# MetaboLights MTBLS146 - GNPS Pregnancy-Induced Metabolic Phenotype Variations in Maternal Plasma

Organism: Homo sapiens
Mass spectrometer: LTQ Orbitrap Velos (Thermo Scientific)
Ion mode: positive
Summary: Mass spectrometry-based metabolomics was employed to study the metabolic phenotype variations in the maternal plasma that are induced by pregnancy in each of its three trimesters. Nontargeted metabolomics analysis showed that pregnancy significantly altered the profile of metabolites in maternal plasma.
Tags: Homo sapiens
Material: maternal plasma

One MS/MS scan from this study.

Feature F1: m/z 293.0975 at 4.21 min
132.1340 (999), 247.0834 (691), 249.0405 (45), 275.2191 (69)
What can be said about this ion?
Best ion formula, uncertain: C10H17N2O8+. Another ion of the same compound would help confirm this. Much of the strong signal is not assigned to this ion.
